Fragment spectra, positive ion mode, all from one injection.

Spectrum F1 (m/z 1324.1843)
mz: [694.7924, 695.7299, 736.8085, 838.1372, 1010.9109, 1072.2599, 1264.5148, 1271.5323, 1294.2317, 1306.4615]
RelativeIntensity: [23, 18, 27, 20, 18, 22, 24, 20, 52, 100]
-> Ion formula probably C90H156NaO4+. This ion alone may not settle the call. It comes off at 73.6 min.

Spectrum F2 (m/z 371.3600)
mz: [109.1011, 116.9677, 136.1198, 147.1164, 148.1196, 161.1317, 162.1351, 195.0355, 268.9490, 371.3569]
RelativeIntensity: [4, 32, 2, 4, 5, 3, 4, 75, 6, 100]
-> Low-mass fragments fit 147.1164 C11H15+, 109.1011 C8H13+. No formula scored well. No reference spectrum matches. It comes off at 73.6 min.

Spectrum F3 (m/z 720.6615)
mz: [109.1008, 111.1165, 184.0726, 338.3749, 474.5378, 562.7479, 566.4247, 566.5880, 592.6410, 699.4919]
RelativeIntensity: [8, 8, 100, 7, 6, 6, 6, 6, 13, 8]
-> Low-mass fragments fit 111.1165 C8H15+, 109.1008 C8H13+. No formula scored well. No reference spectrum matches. It comes off at 73.7 min.

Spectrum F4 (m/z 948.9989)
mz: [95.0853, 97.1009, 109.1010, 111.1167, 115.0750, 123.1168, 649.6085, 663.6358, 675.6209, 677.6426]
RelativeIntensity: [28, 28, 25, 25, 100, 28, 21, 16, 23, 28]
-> Low-mass fragments fit 123.1168 C9H15+, 115.0750 C6H11O2+, 111.1167 C8H15+, 109.1010 C8H13+, 97.1009 C7H13+, 95.0853 C7H11+. No formula scored well. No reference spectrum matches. It comes off at 73.8 min.

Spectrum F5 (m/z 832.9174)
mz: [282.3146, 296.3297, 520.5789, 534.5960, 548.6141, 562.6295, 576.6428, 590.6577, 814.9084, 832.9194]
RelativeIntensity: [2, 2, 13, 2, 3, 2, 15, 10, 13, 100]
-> Mass differences fit H2O to 814.9084. No formula scored well. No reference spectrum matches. It comes off at 73.9 min.

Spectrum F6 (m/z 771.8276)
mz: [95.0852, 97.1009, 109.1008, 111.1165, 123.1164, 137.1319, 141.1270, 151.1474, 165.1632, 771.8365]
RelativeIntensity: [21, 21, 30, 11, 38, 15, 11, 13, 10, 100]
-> Low-mass fragments fit 165.1632 C12H21+, 151.1474 C11H19+, 141.1270 C9H17O+, 137.1319 C10H17+, 123.1164 C9H15+, 111.1165 C8H15+, 109.1008 C8H13+, 97.1009 C7H13+, 95.0852 C7H11+. No formula scored well. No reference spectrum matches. It comes off at 73.9 min.

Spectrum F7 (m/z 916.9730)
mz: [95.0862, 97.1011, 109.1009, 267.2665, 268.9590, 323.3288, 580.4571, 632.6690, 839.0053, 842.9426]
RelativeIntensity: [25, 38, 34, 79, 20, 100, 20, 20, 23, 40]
ann: ["C7H11+", "C7H13+", "C8H13+", "C18H35O+", null, "C22H43O+", null, "C43H86NO+", null, "C59H120N+"]
-> Ion formula probably C62H126NO2+. Estimated probability 0.56. It comes off at 74.0 min.

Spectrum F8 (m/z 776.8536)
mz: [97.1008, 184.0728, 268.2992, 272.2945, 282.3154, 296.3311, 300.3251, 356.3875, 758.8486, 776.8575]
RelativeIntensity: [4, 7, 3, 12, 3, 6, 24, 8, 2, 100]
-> Low-mass fragments fit 97.1008 C7H13+. No formula scored well. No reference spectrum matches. It comes off at 74.1 min.

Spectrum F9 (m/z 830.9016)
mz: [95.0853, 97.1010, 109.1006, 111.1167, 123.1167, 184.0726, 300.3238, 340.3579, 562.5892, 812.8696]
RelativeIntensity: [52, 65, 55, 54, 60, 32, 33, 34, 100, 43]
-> Low-mass fragments fit 123.1167 C9H15+, 111.1167 C8H15+, 109.1006 C8H13+, 97.1010 C7H13+, 95.0853 C7H11+. No formula scored well. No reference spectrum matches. It comes off at 74.2 min.

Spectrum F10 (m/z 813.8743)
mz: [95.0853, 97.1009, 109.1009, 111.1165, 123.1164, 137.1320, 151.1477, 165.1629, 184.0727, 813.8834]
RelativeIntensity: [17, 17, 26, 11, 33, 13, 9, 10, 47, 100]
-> Low-mass fragments fit 165.1629 C12H21+, 151.1477 C11H19+, 137.1320 C10H17+, 123.1164 C9H15+, 111.1165 C8H15+, 109.1009 C8H13+, 97.1009 C7H13+, 95.0853 C7H11+. No formula scored well. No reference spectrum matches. It comes off at 74.3 min.

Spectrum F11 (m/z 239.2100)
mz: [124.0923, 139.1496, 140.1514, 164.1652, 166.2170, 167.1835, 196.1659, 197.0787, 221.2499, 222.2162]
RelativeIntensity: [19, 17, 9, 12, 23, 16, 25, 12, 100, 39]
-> Ion formula C14H27N2O+; adduct and structure open. A better scan would help confirm this. Some main peaks are unassigned, so the spectrum may be mixed. It comes off at 74.3 min.

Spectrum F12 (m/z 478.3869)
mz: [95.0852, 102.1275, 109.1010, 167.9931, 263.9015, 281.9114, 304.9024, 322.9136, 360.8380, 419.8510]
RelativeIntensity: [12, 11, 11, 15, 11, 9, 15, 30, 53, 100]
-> Low-mass fragments fit 109.1010 C8H13+, 102.1275 C6H16N+, 95.0852 C7H11+. No formula scored well. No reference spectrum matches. It comes off at 74.5 min.

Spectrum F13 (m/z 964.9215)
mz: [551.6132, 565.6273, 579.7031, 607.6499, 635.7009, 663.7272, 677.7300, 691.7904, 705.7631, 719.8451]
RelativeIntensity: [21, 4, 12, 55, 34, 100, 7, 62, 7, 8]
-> Ion formula probably C61H122NO6+. It comes off at 74.6 min.

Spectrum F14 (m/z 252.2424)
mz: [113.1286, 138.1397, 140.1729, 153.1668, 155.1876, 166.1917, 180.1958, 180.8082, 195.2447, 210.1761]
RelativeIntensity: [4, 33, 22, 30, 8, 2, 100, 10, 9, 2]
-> Ion formula C15H30N3+; adduct and structure open. A better scan would help confirm this. Some main peaks are unassigned, so the spectrum may be mixed. It comes off at 74.8 min.

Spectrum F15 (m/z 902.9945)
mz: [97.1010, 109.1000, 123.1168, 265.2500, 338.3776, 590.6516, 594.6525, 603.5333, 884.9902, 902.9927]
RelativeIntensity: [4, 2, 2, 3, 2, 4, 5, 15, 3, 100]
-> Low-mass fragments fit 123.1168 C9H15+, 97.1010 C7H13+. No formula scored well. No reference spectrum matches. It comes off at 74.8 min.

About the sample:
Species: Homo sapiens
Instrument: LTQ Orbitrap Velos
Treatment: mock infection
Time: 12 h
Method: lipidomics, positive mode, LTQ Orbitrap Velos, HSS T3 column
Material: primary human airway epithelial cells
Extract: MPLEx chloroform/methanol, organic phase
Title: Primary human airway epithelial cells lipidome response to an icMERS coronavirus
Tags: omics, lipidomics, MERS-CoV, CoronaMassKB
